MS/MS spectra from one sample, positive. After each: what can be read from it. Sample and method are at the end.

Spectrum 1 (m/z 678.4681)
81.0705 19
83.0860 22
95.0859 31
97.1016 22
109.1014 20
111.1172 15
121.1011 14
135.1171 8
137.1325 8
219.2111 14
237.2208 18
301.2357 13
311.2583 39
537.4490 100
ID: Precursor loses C2H8NO4P to 537.4490. Fragments with one fitting formula: 137.1325 C10H17+, 135.1171 C10H15+, 121.1011 C9H13+, 111.1172 C8H15+, 109.1014 C8H13+, 97.1016 C7H13+, 95.0859 C7H11+, 83.0860 C6H11+, 81.0705 C6H9+. Candidate ion formulas, none certain: C37H64N3O8+, score 0.12. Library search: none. Elutes at 7.9 min.

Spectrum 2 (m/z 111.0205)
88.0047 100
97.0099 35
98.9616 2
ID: C2H8O3P+; most likely C2H7O3P as [M+H]+. No structure assigned. Some main peaks are unassigned, so the spectrum may be mixed. Elutes at 7.5 min.

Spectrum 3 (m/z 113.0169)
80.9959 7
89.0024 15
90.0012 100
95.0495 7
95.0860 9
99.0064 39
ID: No confident formula. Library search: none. Elutes at 7.4 min.

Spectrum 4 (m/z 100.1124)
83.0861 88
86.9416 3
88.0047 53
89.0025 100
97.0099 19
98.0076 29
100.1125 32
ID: Ion formula probably C6H14N+. Elutes at 8.0 min.

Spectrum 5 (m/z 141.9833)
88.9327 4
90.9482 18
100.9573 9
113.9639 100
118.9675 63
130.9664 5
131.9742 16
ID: Likely inorganic or metal-containing ion. Elutes at 7.3 min.

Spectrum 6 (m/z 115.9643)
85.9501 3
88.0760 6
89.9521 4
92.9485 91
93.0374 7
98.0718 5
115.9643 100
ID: Likely inorganic or metal-containing ion. Elutes at 7.8 min.

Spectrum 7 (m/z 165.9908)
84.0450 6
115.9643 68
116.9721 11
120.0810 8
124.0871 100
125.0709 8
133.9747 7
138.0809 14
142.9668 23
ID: No confident formula. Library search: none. Elutes at 7.7 min.

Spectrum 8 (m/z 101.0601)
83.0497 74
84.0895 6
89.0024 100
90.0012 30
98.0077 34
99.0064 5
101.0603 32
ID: C5H9O2+; most likely C5H8O2 as [M+H]+. No structure assigned. Elutes at 7.2 min.

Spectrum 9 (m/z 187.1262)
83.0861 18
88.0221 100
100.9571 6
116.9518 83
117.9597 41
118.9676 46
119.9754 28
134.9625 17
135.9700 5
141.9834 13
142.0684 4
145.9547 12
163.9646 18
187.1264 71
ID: Tentatively 3-cyclohexyl-1,1-dimethylthiourea, CN(C)C(=S)NC1CCCCC1 (C9H18N2S, [M+H]+). Some main peaks are unassigned, so the spectrum may be mixed. Elutes at 7.3 min.

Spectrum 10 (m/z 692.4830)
81.0704 26 C6H9+
83.0861 20 C6H11+
95.0860 26 C7H11+
97.1016 20 C7H13+
109.1015 16 C8H13+
111.1170 13 C8H15+
121.1012 11 C9H13+
123.1169 16 C9H15+
135.1168 12 C10H15+
219.2105 11 C16H27+
237.2212 21 C16H29O+
311.2577 34 C19H35O3+
315.2523 11
551.4653 100
ID: Ion formula C36H71NO9P+; adduct and structure open. Likely class: Glycerophospholipids. Elutes at 8.1 min.

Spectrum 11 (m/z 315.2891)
81.0707 5 C6H9+
81.9442 3
83.0861 82 C6H11+
85.1018 14 C6H13+
97.1016 100 C7H13+
100.9454 3
111.1171 59 C8H15+
125.1329 30 C9H17+
139.1481 4 C10H19+
146.1050 3
149.0590 4
162.2028 3
213.2211 5 C14H29O+
ID: Likely the lipid MG O-16:1 (C19H38O3, [M+H]+). Elutes at 7.8 min.

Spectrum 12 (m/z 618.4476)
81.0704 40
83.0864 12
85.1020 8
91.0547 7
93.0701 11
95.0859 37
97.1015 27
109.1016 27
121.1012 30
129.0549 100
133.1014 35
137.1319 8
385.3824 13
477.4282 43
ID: Precursor loses C2H8NO4P to 477.4282. Fragments with one fitting formula: 133.1014 C10H13+, 129.0549 C6H9O3+, 121.1012 C9H13+, 109.1016 C8H13+, 97.1015 C7H13+, 95.0859 C7H11+, 93.0701 C7H9+, 91.0547 C7H7+, 81.0704 C6H9+. Candidate ion formulas, none certain: C35H60N3O6+, score 0.44. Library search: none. Elutes at 8.1 min.

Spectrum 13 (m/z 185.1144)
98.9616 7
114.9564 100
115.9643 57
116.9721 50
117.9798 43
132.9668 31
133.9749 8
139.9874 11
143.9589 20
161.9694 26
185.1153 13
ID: Likely inorganic or metal-containing ion. Elutes at 7.7 min.

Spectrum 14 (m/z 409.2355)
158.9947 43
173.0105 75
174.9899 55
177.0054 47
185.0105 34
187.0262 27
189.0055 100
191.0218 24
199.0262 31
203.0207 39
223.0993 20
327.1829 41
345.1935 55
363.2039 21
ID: Likely calcium adduct ion: CaC18H38N2O4Na+. Elutes at 7.6 min.

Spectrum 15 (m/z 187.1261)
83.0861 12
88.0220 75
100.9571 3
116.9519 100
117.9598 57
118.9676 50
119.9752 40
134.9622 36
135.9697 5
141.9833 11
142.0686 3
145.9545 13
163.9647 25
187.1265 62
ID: Ion formula probably C9H19N2S+. Some main peaks are unassigned, so the spectrum may be mixed. Elutes at 7.8 min.

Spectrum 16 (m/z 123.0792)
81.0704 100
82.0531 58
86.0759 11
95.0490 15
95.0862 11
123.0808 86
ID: Precursor loses C2H4 to 95.0490. Fragments with one fitting formula: 95.0862 C7H11+, 95.0490 C6H7O+, 81.0704 C6H9+. No confident formula. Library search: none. Elutes at 8.1 min.

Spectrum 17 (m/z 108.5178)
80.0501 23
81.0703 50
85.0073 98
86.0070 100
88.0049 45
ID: No confident formula. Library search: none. Elutes at 8.1 min.

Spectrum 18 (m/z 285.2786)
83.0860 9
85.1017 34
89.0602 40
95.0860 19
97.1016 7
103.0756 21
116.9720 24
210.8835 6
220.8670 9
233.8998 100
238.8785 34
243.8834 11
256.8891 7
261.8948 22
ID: Ion formula C18H37O2+; adduct and structure open. Some main peaks are unassigned, so the spectrum may be mixed. Elutes at 7.9 min.

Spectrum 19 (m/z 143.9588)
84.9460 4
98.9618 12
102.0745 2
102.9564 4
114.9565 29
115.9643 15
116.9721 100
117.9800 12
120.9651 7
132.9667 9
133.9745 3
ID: Likely inorganic or metal-containing ion. Elutes at 8.2 min.

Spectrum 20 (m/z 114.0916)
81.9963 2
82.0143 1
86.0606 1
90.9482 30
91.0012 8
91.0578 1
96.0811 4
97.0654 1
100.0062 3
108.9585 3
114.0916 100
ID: Ion formula C6H12NO+; adduct and structure open. Elutes at 7.1 min.

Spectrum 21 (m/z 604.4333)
81.0704 39 C6H9+
83.0858 21 C6H11+
93.0704 16 C7H9+
95.0859 46 C7H11+
97.1017 23 C7H13+
107.0857 16 C8H11+
109.1013 21 C8H13+
119.0854 21 C9H11+
121.1012 27 C9H13+
129.0547 100 C6H9O3+
133.1011 41 C10H13+
147.1165 15 C11H15+
357.3510 35 C26H45+
449.3987 33 C29H53O3+
ID: Ion formula probably C32H63NO7P+. Likely class: Glycerophospholipids. Elutes at 7.4 min.

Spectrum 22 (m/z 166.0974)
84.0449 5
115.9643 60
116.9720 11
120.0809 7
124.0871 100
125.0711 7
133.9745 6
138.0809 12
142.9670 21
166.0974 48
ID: C8H12N3O+; most likely C8H11N3O as [M+H]+. No structure assigned. Elutes at 7.7 min.

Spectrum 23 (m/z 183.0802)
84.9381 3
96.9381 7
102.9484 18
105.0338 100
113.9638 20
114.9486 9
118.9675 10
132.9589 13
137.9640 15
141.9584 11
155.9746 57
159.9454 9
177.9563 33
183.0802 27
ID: [M+H]+ of C13H10O; a weak lead is Benzophenone, O=C(c1ccccc1)c1ccccc1 or something close to it. Some main peaks are unassigned, so the spectrum may be mixed. Elutes at 7.7 min.

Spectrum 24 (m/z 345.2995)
81.0705 80 C6H9+
83.0860 54 C6H11+
85.1019 36 C6H13+
95.0861 100 C7H11+
97.1016 65 C7H13+
109.1016 69 C8H13+
111.1171 17 C8H15+
123.1169 33 C9H15+
137.1331 7 C10H17+
151.1490 8 C11H19+
186.9333 4
271.2649 4
307.9716 4
327.2880 47
ID: C20H41O4+; most likely C20H40O4 as [M+H]+. No structure assigned. Likely class: Glycerolipids. Elutes at 7.2 min.

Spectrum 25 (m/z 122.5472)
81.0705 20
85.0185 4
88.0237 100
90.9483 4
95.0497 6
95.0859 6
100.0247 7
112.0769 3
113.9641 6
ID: No confident formula. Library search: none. Elutes at 7.1 min.

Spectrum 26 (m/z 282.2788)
81.0704 45 C6H9+
83.0861 90 C6H11+
95.0860 57 C7H11+
97.1016 100 C7H13+
100.0761 32 C5H10NO+
109.1015 40 C8H13+
111.0808 32 C7H11O+
111.1172 52 C8H15+
114.0916 42 C6H12NO+
121.1014 46 C9H13+
135.1169 58 C10H15+
149.1326 46 C11H17+
247.2417 60 C18H31+ (H2O + NH3 lost)
282.2787 67 precursor
ID: Tentatively the lipid FA 18:1 amide (C18H35NO, [M+H]+). Elutes at 7.1 min.

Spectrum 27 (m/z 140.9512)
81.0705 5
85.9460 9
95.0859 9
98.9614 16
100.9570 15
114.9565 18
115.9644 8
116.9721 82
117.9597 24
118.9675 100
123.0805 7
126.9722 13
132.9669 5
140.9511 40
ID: Likely inorganic or metal-containing ion. Elutes at 7.6 min.

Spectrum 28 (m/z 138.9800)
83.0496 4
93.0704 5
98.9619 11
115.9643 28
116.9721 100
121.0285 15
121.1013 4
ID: Likely nickel adduct ion: NiC4H5N2+. Elutes at 7.4 min.

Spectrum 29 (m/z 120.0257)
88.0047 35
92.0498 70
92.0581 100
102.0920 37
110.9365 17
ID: No confident formula. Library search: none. Elutes at 7.3 min.

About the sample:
Organism or sample type: Streptomyces albus
MS platform: Q Exactive
Preparation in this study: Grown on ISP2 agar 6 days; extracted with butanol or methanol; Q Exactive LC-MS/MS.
Run details: strain: J1074; medium: ISP2 agar; time: 6 days
Data set: Streptomyces albus J1074
